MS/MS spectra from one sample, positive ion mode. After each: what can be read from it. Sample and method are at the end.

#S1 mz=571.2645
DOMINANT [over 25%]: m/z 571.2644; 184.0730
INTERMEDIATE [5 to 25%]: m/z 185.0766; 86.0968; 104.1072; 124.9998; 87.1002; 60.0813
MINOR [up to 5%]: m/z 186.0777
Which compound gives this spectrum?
Low-mass fragments fit 104.1072 C5H14NO+, 86.0968 C5H12N+, 60.0813 C3H10N+. RT 71 s.

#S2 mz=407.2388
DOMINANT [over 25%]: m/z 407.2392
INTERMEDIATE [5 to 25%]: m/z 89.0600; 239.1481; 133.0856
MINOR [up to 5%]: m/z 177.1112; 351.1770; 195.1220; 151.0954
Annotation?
Ion C21H36NaO6+, likely [M+Na]+ of C21H36O6; structure open. This ion alone may not settle the call. RT 86 s.
Peak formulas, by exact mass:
- m/z 407.2392 C21H36NaO6+ (precursor)
- m/z 351.1770 C17H28NaO6+ (loss of C4H8)
- m/z 239.1481 C10H23O6+
- m/z 195.1220 C8H19O5+

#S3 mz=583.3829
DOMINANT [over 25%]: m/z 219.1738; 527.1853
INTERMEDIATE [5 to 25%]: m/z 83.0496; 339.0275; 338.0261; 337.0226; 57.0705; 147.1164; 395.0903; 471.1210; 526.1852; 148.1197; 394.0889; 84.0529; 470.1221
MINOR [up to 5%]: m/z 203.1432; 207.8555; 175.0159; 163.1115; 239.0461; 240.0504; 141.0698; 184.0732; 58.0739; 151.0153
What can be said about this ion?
Low-mass fragments fit 147.1164 C11H15+, 83.0496 C5H7O+, 57.0705 C4H9+. RT 93 s.

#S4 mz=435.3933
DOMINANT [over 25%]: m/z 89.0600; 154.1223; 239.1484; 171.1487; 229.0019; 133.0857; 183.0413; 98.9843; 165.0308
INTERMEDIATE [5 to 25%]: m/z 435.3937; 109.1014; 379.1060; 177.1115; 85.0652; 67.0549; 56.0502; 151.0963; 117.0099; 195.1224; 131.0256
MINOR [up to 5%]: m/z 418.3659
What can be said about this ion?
Low-mass fragments fit 109.1014 C8H13+, 89.0600 C4H9O2+, 85.0652 C5H9O+, 67.0549 C5H7+, 56.0502 C3H6N+. Commonly read as 89.0600 (polyethylene glycol unit), though other structures fit. RT 125 s.

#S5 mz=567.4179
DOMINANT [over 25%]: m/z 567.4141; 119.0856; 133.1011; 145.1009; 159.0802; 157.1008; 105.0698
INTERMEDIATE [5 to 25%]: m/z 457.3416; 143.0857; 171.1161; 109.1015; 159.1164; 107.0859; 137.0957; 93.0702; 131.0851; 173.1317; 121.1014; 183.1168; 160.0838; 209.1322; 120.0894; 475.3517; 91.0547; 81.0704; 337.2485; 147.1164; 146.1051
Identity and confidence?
Low-mass fragments fit 159.1164 C12H15+, 157.1008 C12H13+, 147.1164 C11H15+, 145.1009 C11H13+, 143.0857 C11H11+, 133.1011 C10H13+, 131.0851 C10H11+, 121.1014 C9H13+, 119.0856 C9H11+, 109.1015 C8H13+, 107.0859 C8H11+, 105.0698 C8H9+, 93.0702 C7H9+, 91.0547 C7H7+, 81.0704 C6H9+. Commonly read as 91.0547 (benzyl or tropylium), though other structures fit. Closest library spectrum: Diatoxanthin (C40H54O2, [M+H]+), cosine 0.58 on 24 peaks; too weak to name it. RT 166 s.

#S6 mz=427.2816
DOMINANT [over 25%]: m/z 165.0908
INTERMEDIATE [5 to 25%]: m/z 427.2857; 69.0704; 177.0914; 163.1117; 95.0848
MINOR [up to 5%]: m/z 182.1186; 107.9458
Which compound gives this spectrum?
Low-mass fragments fit 95.0848 C7H11+, 69.0704 C5H9+. Tentative formulas, best first: C27H39O4+, score 0.35. RT 171 s.

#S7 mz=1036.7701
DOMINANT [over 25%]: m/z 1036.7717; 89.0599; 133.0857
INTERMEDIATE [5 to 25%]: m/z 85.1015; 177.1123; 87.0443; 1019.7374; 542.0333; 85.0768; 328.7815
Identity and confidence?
Ion C52H110NO18+, likely [M+NH4]+ of C52H106O18; structure open. RT 233 s.
Candidates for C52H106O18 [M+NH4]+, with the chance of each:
- CCCCCCCCCCCCCCCCCCOCCOCCOCCOCCOCCOCCOCCOCCOCCOCCOCCOCCOCCOCCOCCOCCOCCO (0.48)
- none of these (0.52)
Peak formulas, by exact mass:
- m/z 1036.7717 C52H110NO18+ (precursor)
- m/z 177.1123 C8H17O4+
- m/z 133.0857 C6H13O3+
- m/z 89.0599 C4H9O2+
- m/z 87.0443 C4H7O2+
- m/z 85.1015 C6H13+

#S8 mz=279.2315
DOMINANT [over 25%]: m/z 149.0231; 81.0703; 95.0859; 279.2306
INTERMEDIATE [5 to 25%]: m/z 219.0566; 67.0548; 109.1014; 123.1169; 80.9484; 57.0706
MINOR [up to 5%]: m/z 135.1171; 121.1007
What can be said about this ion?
The ion is C18H31O2+. RT 238 s.

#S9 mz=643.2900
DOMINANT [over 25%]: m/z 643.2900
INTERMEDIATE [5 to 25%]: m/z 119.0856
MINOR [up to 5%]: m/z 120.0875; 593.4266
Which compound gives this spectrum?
Ion C33H50NaO7P2+, likely [M+Na]+ of C33H50O7P2; structure open. This ion alone may not settle the call. RT 269 s.
Peak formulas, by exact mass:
- m/z 643.2900 C33H50NaO7P2+ (precursor)
- m/z 119.0856 C9H11+

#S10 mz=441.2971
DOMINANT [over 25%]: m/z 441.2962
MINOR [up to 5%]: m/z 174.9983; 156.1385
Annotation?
The ion is C26H42NaO4+. This ion alone may not settle the call. RT 323 s.

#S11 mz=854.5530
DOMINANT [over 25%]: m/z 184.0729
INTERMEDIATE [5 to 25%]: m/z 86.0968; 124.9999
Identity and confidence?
Tentatively the lipid PC 38:6;O3 (C46H80NO11P, [M+H]+). RT 388 s.
Peak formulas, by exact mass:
- m/z 184.0729 C5H15NO4P+
- m/z 124.9999 C2H6O4P+
- m/z 86.0968 C5H12N+

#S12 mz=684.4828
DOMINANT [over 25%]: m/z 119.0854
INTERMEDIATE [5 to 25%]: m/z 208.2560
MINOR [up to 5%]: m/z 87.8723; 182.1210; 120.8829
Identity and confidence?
Ion formula probably C41H66NO7+. RT 413 s.
Peak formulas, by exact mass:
- m/z 119.0854 C9H11+

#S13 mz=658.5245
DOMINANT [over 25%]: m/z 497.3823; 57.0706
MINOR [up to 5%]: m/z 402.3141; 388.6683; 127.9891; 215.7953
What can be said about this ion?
Ion formula probably C37H72NO8+. RT 446 s.
Candidates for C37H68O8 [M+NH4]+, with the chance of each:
- CCCCC(CC)C(=O)OCC(COC(=O)C(CC)CCCC)(COC(=O)C(CC)CCCC)COC(=O)C(CC)CCCC (0.22)
- none of these (0.78)
Peak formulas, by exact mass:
- m/z 497.3823 C29H53O6+
- m/z 57.0706 C4H9+

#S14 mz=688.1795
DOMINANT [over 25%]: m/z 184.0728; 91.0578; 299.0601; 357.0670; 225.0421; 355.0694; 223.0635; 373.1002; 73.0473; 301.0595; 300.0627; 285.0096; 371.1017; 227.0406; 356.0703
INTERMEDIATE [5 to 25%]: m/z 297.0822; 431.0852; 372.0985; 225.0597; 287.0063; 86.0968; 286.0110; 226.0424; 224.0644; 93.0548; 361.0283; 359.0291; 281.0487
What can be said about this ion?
Likely siloxane background ion. RT 448 s.

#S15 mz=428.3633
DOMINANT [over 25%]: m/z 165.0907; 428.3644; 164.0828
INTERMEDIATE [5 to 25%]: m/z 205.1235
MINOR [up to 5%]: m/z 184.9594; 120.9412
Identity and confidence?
Tentative formulas, best first: C27H46N3O+, score 0.15. RT 455 s.

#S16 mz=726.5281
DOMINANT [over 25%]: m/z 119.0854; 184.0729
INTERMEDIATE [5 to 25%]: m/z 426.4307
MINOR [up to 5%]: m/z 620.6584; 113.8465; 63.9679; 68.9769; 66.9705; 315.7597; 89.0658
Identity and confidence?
Low-mass fragments fit 119.0854 C9H11+. Tentative formulas, best first: C44H72NO7+, score 0.40. RT 481 s.

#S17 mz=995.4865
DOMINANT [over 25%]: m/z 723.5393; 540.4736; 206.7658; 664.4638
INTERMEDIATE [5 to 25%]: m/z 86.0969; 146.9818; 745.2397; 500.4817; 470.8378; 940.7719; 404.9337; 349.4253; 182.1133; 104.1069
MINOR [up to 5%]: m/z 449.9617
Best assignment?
Low-mass fragments fit 104.1069 C5H14NO+, 86.0969 C5H12N+. Commonly read as 86.0969 (leucine or isoleucine immonium), though other structures fit. RT 498 s.

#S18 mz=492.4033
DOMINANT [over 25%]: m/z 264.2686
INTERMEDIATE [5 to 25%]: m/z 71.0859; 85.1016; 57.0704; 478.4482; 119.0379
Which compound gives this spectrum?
Ion formula probably C30H54NO4+. RT 511 s.
Peak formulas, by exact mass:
- m/z 264.2686 C18H34N+
- m/z 85.1016 C6H13+
- m/z 71.0859 C5H11+
- m/z 57.0704 C4H9+

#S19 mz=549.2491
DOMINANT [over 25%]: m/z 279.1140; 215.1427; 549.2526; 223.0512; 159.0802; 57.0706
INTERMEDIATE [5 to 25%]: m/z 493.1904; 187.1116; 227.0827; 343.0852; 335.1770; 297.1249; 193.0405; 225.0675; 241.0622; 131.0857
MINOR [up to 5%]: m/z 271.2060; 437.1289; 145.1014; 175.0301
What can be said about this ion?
[M+H]+ of C29H42O6P2; a weak lead is CC(C)(C)c1ccc(OP2OCC3(COP(Oc4ccccc4C(C)(C)C)OC3)CO2)c(C(C)(C)C)c1 or something close to it. RT 530 s.
Candidates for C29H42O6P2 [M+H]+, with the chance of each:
- CC(C)(C)c1ccc(OP2OCC3(CO2)COP(Oc2ccc(C(C)(C)C)cc2C(C)(C)C)OC3)cc1 (0.30)
- CC(C)(C)c1ccc(OP2OCC3(COP(Oc4ccccc4C(C)(C)C)OC3)CO2)c(C(C)(C)C)c1 (0.30)
- none of these (0.40)
Peak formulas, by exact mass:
- m/z 549.2526 C29H43O6P2+ (precursor)
- m/z 493.1904 C25H35O6P2+ (loss of C4H8)
- m/z 437.1289 C21H27O6P2+
- m/z 343.0852 C15H21O5P2+
- m/z 335.1770 C19H28O3P+
- m/z 279.1140 C15H20O3P+
- m/z 271.2060 C19H27O+
- m/z 227.0827 C11H16O3P+
- m/z 225.0675 C11H14O3P+
- m/z 223.0512 C11H12O3P+
- m/z 215.1427 C15H19O+
- m/z 187.1116 C13H15O+
- m/z 159.0802 C11H11O+
- m/z 131.0857 C10H11+
- m/z 57.0706 C4H9+

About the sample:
Organism or sample type: Homo sapiens
MS platform: Q-Exactive HF
Title: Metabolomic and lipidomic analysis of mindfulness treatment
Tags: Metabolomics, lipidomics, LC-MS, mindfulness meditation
